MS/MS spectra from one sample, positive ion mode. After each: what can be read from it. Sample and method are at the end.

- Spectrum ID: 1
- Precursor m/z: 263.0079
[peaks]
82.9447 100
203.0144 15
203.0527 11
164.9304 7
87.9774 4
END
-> Likely inorganic or metal-containing ion. Observed at 1.7 min.

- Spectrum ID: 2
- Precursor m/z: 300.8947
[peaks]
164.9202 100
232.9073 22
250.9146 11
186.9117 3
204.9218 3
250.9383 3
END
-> Likely inorganic or metal-containing ion. Observed at 1.4 min.

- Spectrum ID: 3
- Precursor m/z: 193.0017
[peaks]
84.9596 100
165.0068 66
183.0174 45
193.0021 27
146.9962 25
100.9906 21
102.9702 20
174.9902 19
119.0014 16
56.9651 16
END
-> Probably not a sample metabolite as such: calcium adduct ion, CaC4H9O6+. Observed at 1.3 min.

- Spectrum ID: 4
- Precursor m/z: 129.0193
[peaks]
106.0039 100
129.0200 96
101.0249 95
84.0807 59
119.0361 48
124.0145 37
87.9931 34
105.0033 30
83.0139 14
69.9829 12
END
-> Losses from the precursor: CO to 101.0249, CH2O2 to 83.0139. Observed at 1.4 min.

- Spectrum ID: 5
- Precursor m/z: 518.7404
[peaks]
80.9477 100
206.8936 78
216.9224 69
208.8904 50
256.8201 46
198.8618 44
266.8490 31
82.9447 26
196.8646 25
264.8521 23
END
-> Likely inorganic or metal-containing ion. Observed at 1.5 min.

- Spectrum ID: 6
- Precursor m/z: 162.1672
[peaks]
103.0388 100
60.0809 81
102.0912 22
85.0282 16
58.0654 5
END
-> Not annotated. Observed at 1.7 min.

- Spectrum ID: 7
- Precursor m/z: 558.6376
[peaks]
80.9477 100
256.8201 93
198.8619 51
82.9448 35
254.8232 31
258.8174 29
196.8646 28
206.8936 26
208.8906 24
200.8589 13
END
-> Likely inorganic or metal-containing ion. Observed at 1.5 min.

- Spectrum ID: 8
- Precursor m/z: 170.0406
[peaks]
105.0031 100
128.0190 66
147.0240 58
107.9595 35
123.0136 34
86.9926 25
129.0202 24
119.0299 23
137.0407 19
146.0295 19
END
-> No annotation. Observed at 1.2 min.

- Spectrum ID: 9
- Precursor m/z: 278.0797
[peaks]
278.0799 100 C9H16N3O5S+ (precursor)
198.1234 40 C9H16N3O2+ loss of SO3
154.1337 39 C8H16N3+
95.0601 16 C5H7N2+
60.0809 10 C3H10N+
234.0901 6 C8H16N3O3S+ loss of CO2
270.2967 2
238.8405 2
END
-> Ion C9H16N3O5S+, likely [M]+ of C9H16N3O5S; structure open. A better scan would help confirm this. Observed at 1.7 min.
Structure candidates, most likely first: C[N+](C)(C)C(Cc1cnc(S(=O)(=O)O)[nH]1)C(=O)[O-] as [M]+: 0.12 | C[N+](C)(C)C(Cc1cn(S(=O)(=O)O)cn1)C(=O)O as [M]+ (in silico): 0.07 | other: 0.81

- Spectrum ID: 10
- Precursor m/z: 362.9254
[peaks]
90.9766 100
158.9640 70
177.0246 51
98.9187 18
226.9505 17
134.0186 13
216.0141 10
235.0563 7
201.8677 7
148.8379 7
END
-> Likely inorganic or metal-containing ion. Observed at 1.5 min.

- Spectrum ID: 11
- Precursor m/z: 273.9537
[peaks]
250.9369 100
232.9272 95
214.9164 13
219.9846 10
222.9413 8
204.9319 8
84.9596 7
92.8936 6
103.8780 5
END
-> Likely inorganic or metal-containing ion. Observed at 1.3 min.

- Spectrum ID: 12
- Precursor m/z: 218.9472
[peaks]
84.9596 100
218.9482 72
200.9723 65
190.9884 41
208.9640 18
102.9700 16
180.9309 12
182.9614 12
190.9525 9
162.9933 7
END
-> Likely inorganic or metal-containing ion. Observed at 1.3 min.

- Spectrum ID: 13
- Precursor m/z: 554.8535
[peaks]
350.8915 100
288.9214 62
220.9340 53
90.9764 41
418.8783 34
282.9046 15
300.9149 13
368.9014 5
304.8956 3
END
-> Likely inorganic or metal-containing ion. Observed at 1.4 min.

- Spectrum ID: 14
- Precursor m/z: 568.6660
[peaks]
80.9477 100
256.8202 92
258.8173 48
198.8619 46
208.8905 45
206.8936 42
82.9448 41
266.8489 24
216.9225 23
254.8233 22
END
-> Likely inorganic or metal-containing ion. Observed at 1.5 min.

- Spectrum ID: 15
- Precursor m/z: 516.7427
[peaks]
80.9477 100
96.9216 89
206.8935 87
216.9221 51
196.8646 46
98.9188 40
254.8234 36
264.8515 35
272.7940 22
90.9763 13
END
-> Likely inorganic or metal-containing ion. Observed at 1.5 min.

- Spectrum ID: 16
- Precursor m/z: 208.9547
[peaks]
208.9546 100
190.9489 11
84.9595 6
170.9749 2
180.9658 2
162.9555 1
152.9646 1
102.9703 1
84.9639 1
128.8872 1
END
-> Likely inorganic or metal-containing ion. Observed at 1.3 min.

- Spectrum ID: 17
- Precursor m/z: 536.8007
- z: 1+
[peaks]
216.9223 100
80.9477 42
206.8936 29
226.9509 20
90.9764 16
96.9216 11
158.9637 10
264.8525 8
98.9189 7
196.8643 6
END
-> Likely inorganic or metal-containing ion. Observed at 1.4 min.

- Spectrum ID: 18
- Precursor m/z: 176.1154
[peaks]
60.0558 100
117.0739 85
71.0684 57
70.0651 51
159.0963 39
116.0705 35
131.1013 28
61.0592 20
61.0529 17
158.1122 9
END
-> Fragments with one fitting formula: 116.0705 C5H10NO2+, 70.0651 C4H8N+. Observed at 1.5 min.

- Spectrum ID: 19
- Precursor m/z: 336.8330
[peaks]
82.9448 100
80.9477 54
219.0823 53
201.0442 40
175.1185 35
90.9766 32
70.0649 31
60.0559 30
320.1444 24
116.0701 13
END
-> Fragments with one fitting formula: 116.0701 C5H10NO2+, 70.0649 C4H8N+. Observed at 1.5 min.

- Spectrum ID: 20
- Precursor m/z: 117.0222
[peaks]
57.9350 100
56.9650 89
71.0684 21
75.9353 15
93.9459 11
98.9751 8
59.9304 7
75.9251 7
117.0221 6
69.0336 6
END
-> Likely inorganic or metal-containing ion. Observed at 1.3 min.

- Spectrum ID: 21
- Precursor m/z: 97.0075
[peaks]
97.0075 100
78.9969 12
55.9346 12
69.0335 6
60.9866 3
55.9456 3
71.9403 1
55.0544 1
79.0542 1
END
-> Losses from the precursor: H2O to 78.9969, 2 H2O to 60.9866. Observed at 1.1 min.

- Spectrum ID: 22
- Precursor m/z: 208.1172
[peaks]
208.1176 100 C8H18NO5+ (precursor)
118.0861 35 C5H12NO2+ loss of C3H6O3
164.0916 16 C6H14NO4+ loss of C2H4O
108.9696 3
146.0811 3 C6H12NO3+ loss of C2H6O2
162.0751 3 C6H12NO4+ loss of C2H6O
179.9706 3
190.1062 2 C8H16NO4+ loss of H2O
200.8657 2
56.0498 2 C3H6N+
END
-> Ion C8H18NO5+, likely [M+H]+ of C8H17NO5; structure open. Observed at 1.7 min.
Structure candidates for C8H17NO5 [M+H]+, most likely first: 2-hydroxyethyl 2-[bis(2-hydroxyethyl)amino]acetate, O=C(CN(CCO)CCO)OCCO: 0.13 | Miglitol, OCCN1CC(O)C(O)C(O)C1CO: 0.04 | other: 0.83

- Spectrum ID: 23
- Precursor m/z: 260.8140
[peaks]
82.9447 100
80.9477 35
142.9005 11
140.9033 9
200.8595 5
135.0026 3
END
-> Likely inorganic or metal-containing ion. Observed at 1.5 min.

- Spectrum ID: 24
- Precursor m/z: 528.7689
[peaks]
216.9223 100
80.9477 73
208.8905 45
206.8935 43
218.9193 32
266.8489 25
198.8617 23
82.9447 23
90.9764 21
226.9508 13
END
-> Likely inorganic or metal-containing ion. Observed at 1.5 min.

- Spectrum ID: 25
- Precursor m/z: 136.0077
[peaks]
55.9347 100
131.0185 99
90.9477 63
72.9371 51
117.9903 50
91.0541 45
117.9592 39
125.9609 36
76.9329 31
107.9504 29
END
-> Likely inorganic or metal-containing ion. Observed at 1.3 min.

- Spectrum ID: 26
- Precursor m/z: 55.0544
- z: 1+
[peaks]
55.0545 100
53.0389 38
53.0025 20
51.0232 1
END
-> Composition C4H7+; not identified further. Possibly formed in the source. Observed at 0.0 min.

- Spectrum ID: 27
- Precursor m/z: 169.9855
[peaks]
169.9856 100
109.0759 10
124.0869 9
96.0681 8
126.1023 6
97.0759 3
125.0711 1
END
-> Unknown. Observed at 1.5 min.

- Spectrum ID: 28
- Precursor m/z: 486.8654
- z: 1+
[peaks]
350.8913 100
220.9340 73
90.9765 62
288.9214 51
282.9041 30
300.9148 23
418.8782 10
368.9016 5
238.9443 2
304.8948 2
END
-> Likely inorganic or metal-containing ion. Observed at 1.4 min.

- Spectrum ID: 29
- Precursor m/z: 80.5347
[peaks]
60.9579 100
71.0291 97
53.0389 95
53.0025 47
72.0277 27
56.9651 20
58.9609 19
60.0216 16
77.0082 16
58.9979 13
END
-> No annotation. Observed at 1.2 min.

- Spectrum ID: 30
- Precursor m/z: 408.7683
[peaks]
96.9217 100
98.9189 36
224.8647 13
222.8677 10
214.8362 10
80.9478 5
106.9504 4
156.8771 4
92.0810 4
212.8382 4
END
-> Likely inorganic or metal-containing ion. Observed at 1.5 min.

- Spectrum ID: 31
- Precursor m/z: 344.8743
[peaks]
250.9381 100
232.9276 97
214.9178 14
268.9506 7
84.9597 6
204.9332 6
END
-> Likely inorganic or metal-containing ion. Observed at 1.4 min.

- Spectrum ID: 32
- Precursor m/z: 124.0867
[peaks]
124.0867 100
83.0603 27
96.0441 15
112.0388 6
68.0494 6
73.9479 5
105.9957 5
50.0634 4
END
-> Composition C6H10N3+; not identified further. Observed at 1.6 min.

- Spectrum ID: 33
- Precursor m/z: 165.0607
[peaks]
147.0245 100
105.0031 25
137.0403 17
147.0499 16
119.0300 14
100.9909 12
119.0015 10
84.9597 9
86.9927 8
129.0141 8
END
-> Probably not a sample metabolite as such: magnesium adduct ion, MgC4H13O5+. Observed at 1.3 min.

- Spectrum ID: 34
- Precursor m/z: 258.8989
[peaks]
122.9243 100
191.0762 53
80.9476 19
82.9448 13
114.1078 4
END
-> Likely inorganic or metal-containing ion. Observed at 1.4 min.

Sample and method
Sample origin: Homo sapiens
Material: serum
Method: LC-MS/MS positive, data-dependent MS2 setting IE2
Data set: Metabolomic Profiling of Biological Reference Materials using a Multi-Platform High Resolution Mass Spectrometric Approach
